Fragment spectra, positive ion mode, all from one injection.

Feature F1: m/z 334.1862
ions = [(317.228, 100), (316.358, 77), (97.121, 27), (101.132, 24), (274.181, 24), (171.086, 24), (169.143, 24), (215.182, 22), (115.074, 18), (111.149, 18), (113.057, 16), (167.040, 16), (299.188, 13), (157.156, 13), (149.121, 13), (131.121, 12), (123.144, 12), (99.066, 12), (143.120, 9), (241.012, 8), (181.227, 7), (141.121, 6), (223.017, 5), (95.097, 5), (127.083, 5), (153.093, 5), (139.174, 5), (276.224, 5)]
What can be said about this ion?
By mass alone: 101.132 C7H17+, 99.066 C3H7N4+. tR 1077 s.

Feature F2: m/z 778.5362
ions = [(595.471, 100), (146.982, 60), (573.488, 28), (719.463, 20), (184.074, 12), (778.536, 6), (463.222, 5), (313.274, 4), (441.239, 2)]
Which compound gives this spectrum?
Ion formula probably C42H78NNaO8P+. Estimated probability 0.51. tR 1084 s.
Peak formulas, by exact mass: 146.982 C2H5NaO4P+ | 313.274 C19H37O3+ | 463.222 C23H37NaO6P+ | 719.463 C39H69NaO8P+ loss of C3H9N | 778.536 C42H78NNaO8P+ precursor

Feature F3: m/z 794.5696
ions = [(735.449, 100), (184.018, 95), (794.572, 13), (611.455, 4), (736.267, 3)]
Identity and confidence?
Ion formula probably C45H81NO8P+. Much of the strong signal is not assigned to this ion. tR 1084 s.

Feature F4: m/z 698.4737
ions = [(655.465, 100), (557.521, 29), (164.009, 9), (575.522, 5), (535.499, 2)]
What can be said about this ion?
Ion C36H70NNaO8P+, likely [M+Na]+ of C36H70NO8P; structure open. This scan alone may not settle the call. Estimated probability 0.93. tR 1092 s.
Peak formulas, by exact mass: 164.009 C2H8NNaO4P+ | 655.465 C35H69NaO7P+ loss of HNCO

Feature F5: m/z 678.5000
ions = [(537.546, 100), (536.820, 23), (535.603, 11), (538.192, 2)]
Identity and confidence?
Likely inorganic or metal-containing ion. This scan alone may not settle the call. Estimated probability 0.78. tR 1093 s.

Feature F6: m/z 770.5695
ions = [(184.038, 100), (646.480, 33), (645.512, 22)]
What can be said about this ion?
Ion formula probably C43H81NO8P+. tR 1097 s.
Peak formulas, by exact mass: 184.038 C4H11NO5P+ | 646.480 C35H69NO7P+

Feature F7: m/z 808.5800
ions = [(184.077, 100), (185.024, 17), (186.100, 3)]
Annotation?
Ion formula probably C46H81NO8P+. The selected precursor is its M+2 isotope peak. tR 1103 s.

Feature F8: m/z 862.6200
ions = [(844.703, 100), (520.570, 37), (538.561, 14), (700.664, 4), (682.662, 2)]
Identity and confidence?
Ion formula probably C46H88NO13+. This scan alone may not settle the call. Much of the strong signal is not assigned to this ion. tR 1106 s.

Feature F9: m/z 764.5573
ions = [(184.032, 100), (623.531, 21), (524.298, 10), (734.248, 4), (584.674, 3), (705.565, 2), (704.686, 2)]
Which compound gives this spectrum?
Probably PC O-36:6, C44H78NO7P, as [M+H]+. This scan alone may not settle the call. Estimated probability 0.75. tR 1112 s.

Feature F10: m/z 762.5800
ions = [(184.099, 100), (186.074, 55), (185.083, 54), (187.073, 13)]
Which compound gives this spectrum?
Ion formula probably C45H81NO6P+. tR 1145 s.

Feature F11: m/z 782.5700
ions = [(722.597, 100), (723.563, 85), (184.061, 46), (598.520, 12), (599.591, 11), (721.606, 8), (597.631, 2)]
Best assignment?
Ion formula probably C44H81NO8P+. tR 1153 s.

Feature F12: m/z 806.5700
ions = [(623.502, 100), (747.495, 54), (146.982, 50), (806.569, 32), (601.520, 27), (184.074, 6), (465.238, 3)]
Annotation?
Probably PC 36:3, C44H82NO8P, as [M+Na]+. Estimated probability 0.84. tR 1155 s.
Peak formulas, by exact mass: 146.982 C2H5NaO4P+ | 601.520 C39H69O4+ | 747.495 C41H73NaO8P+ loss of C3H9N | 806.569 C44H82NNaO8P+ precursor

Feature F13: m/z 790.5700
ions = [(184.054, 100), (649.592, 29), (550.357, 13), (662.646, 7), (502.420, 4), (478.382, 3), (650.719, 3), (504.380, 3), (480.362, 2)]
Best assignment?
Ion formula probably C46H81NO7P+. This scan alone may not settle the call. tR 1157 s.

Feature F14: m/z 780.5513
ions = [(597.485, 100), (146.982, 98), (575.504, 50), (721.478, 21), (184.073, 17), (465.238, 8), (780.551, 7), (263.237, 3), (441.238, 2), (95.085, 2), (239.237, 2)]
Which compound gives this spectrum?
Ion C42H80NNaO8P+, likely [M+Na]+ of C42H80NO8P; structure open. Estimated probability 0.83. tR 1163 s.
Peak formulas, by exact mass: 146.982 C2H5NaO4P+ | 465.238 C23H39NaO6P+ | 721.478 C39H71NaO8P+ loss of C3H9N | 780.551 C42H80NNaO8P+ precursor

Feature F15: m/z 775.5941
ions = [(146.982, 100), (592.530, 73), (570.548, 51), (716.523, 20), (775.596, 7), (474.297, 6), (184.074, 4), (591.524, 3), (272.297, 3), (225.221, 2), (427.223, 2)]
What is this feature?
Ion formula probably C42H84N2O8P+. This scan alone may not settle the call. Estimated probability 0.80. tR 1172 s.
Peak formulas, by exact mass: 184.074 C5H15NO4P+ | 474.297 C24H45NO6P+ | 570.548 C35H72NO4+ | 592.530 C37H70NO4+ | 716.523 C39H75NO8P+ loss of C3H9N | 775.596 C42H84N2O8P+ precursor

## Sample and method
MS platform: LTQ Velos ETD
Run type: pooled QC
Method: LC-MS/MS lipidomics positive mode
Title: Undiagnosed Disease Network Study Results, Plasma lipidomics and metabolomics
